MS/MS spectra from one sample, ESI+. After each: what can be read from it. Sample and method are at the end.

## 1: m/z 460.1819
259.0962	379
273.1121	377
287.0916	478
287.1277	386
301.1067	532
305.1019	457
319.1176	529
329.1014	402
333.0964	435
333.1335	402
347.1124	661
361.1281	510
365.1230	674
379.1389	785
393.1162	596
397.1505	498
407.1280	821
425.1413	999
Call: Ion C20H30NO11+, likely [M+NH4]+ of C20H26O11; structure open. Eluted at 294 s.
Annotated peaks: 397.1505 = C19H25O9+ loss of CH5NO2 | 393.1162 = C19H21O9+ loss of CH9NO2 | 379.1389 = C19H23O8+ loss of CH7NO3 | 365.1230 = C18H21O8+ loss of C2H9NO3 | 361.1281 = C19H21O7+ loss of CH9NO4 | 347.1124 = C18H19O7+ | 333.1335 = C18H21O6+ | 333.0964 = C17H17O7+ | 329.1014 = C18H17O6+ | 319.1176 = C17H19O6+ | 301.1067 = C17H17O5+ | 287.1277 = C17H19O4+

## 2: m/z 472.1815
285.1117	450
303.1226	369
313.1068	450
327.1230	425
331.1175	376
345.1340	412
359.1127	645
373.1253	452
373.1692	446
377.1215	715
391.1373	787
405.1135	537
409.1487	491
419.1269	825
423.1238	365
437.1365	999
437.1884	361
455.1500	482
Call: Ion C21H30NO11+, likely [M+NH4]+ of C21H26O11; structure open. Eluted at 289 s.
Annotated peaks: 409.1487 = C20H25O9+ loss of CH5NO2 | 391.1373 = C20H23O8+ loss of CH7NO3 | 377.1215 = C19H21O8+ loss of C2H9NO3 | 359.1127 = C19H19O7+ | 345.1340 = C19H21O6+ | 331.1175 = C18H19O6+ | 327.1230 = C19H19O5+ | 313.1068 = C18H17O5+ | 303.1226 = C17H19O5+

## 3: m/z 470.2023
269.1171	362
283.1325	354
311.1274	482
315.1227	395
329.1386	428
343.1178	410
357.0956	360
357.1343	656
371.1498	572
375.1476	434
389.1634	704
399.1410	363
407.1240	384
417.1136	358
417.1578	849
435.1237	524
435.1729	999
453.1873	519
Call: The ion is C22H32NO10+. A better scan would help confirm this. Eluted at 290 s.

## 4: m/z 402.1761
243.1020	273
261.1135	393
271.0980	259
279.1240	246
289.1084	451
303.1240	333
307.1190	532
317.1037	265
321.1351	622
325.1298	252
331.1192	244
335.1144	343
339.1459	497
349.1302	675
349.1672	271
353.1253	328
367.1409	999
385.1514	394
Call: Ion C18H28NO9+, likely [M+NH4]+ of C18H24O9; structure open. Eluted at 289 s.
Annotated peaks: 385.1514 = C18H25O9+ loss of NH3 | 349.1302 = C18H21O7+ loss of 2 H2O + NH3 | 335.1144 = C17H19O7+ loss of CH9NO2 | 331.1192 = C18H19O6+ loss of H9NO3 | 325.1298 = C16H21O7+ loss of C2H7NO2 | 321.1351 = C17H21O6+ loss of CH7NO3 | 317.1037 = C17H17O6+ loss of CH11NO3 | 307.1190 = C16H19O6+ loss of C2H9NO3 | 303.1240 = C17H19O5+ loss of CH9NO4 | 289.1084 = C16H17O5+ | 279.1240 = C15H19O5+ | 271.0980 = C16H15O4+ | 261.1135 = C15H17O4+ | 243.1020 = C15H15O3+

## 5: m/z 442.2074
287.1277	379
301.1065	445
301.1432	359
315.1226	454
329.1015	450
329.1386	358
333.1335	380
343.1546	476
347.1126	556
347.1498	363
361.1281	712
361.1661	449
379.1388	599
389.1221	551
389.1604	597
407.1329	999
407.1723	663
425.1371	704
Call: Ion C21H32NO9+, likely [M+NH4]+ of C21H28O9; structure open. Eluted at 296 s.
Annotated peaks: 407.1723 = C21H27O8+ loss of H2O + NH3 | 389.1604 = C21H25O7+ loss of 2 H2O + NH3 | 379.1388 = C19H23O8+ loss of C2H9NO | 361.1661 = C20H25O6+ loss of CH7NO3 | 361.1281 = C19H21O7+ loss of C2H11NO2 | 347.1498 = C19H23O6+ loss of C2H9NO3 | 347.1126 = C18H19O7+ loss of C3H13NO2 | 343.1546 = C20H23O5+ loss of CH9NO4 | 333.1335 = C18H21O6+ | 329.1386 = C19H21O5+ | 329.1015 = C18H17O6+ | 315.1226 = C18H19O5+ | 301.1432 = C18H21O4+

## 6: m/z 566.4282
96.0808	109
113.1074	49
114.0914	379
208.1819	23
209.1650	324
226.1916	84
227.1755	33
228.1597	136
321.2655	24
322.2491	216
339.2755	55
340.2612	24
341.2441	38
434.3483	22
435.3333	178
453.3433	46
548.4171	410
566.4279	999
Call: Tentatively O=C1CCCCCNC(=O)CCCCCNC(=O)CCCCCNC(=O)CCCCCNC(=O)CCCCCN1 (C30H55N5O5, [M+H]+). Eluted at 292 s.
Candidates for C30H55N5O5 [M+H]+, with the chance of each: 0.58 O=C1CCCCCNC(=O)CCCCCNC(=O)CCCCCNC(=O)CCCCCNC(=O)CCCCCN1 | 0.42 none of these
Annotated peaks: 566.4279 = precursor | 548.4171 = C30H54N5O4+ loss of H2O | 453.3433 = C24H45N4O4+ | 435.3333 = C24H43N4O3+ | 434.3483 = C24H44N5O2+ | 341.2441 = C18H33N2O4+ | 339.2755 = C18H35N4O2+ | 322.2491 = C18H32N3O2+ | 321.2655 = C18H33N4O+ | 228.1597 = C12H22NO3+ | 227.1755 = C12H23N2O2+ | 226.1916 = C12H24N3O+ | 209.1650 = C12H21N2O+ | 114.0914 = C6H12NO+ | 113.1074 = C6H13N2+ | 96.0808 = C6H10N+

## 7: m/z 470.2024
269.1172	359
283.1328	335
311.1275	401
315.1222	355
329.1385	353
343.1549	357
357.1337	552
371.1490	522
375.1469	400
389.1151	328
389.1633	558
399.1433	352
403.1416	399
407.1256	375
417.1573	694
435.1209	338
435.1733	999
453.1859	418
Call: The ion is C22H32NO10+. A better scan would help confirm this. Eluted at 297 s.

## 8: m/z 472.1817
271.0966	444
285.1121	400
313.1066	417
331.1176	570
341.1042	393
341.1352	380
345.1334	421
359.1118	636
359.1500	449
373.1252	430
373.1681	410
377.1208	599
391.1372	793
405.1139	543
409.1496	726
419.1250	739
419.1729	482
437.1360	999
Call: The ion is C21H30NO11+. A better scan would help confirm this. Eluted at 295 s.

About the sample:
Source given for the study: environmental samples
Mass spectrometer: Q Exactive
Method: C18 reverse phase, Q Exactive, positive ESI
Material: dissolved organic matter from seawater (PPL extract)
Extract: solid phase extraction (PPL), methanol
Project: Lab ETNP 2017 and 2018
MassIVE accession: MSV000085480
